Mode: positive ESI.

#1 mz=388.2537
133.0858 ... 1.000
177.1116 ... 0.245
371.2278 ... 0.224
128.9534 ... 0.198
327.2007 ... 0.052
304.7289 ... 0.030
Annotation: Likely Octaethylene glycol, OCCOCCOCCOCCOCCOCCOCCOCCO (C16H34O9, [M+NH4]+). Likely class: Organooxygen compounds. Confidence 0.89. Retention 2.6 min.
Peak formulas, by exact mass: 371.2278 C16H35O9+ loss of NH3 | 327.2007 C14H31O8+ loss of C2H7NO | 177.1116 C8H17O4+ | 133.0858 C6H13O3+
Structure candidates for C16H34O9 [M+NH4]+, most likely first: Octaethylene glycol, OCCOCCOCCOCCOCCOCCOCCOCCO, p=0.89 | not listed, p=0.11

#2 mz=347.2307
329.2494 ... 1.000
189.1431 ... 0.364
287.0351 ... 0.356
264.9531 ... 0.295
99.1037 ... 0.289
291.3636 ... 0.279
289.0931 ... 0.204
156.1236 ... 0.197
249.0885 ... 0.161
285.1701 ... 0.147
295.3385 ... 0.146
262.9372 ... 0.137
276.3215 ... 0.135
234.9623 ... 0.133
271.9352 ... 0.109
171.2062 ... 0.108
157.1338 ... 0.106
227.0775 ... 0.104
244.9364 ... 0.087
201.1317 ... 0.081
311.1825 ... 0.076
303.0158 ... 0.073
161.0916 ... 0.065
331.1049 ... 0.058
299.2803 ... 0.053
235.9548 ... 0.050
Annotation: By mass alone: 161.0916 C6H13N2O3+, 157.1338 C8H17N2O+. Retention 3.0 min.

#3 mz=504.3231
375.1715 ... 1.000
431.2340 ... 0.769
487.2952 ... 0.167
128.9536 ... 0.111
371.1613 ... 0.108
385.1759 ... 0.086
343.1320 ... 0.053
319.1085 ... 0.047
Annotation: Tentative composition C29H47NO4P+. Another ion of the same compound would help confirm this. Confidence 0.72. Retention 6.8 min.
Peak formulas, by exact mass: 487.2952 C29H44O4P+ loss of NH3 | 431.2340 C25H36O4P+ loss of C4H11N | 375.1715 C21H28O4P+ | 319.1085 C17H20O4P+

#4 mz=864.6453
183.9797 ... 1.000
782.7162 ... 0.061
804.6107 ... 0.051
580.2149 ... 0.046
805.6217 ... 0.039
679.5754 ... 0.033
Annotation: Tentative composition C50H91NO8P+. Confidence 0.52. Retention 21.6 min.

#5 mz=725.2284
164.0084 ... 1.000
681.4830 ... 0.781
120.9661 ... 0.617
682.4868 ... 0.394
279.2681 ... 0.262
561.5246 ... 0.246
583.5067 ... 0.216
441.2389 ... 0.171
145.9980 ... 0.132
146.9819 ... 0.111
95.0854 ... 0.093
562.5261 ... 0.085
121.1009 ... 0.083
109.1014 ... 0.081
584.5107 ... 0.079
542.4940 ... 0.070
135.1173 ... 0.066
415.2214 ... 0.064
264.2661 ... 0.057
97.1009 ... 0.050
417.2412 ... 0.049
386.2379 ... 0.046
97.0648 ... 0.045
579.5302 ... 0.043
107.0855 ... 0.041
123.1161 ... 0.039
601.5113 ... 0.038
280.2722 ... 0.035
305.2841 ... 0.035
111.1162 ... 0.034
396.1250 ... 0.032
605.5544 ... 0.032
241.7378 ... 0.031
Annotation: By mass alone: 135.1173 C10H15+, 121.1009 C9H13+, 109.1014 C8H13+, 97.1009 C7H13+, 95.0854 C7H11+. Retention 21.6 min.

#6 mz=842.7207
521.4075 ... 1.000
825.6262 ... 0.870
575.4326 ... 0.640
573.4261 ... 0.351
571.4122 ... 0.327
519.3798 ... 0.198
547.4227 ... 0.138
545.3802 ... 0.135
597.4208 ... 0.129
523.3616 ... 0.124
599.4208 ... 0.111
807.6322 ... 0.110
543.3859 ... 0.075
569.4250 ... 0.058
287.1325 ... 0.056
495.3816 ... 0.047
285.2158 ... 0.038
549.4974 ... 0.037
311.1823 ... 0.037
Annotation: Tentative composition C53H96NO6+. Much of the strong signal is not assigned to this ion. Retention 26.5 min.

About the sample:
Organism or sample type: Homo sapiens
Acquired on: LTQ Orbitrap Velos
Material: cultured cells (lipid extract)
Strain: Huh7 cell line
Treatment: mock infection
Time: 24 h post infection
Method: positive ion mode lipidomics, LC-MS/MS
Dataset: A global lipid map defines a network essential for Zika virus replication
Tags: lipidomics, Zika virus
Repository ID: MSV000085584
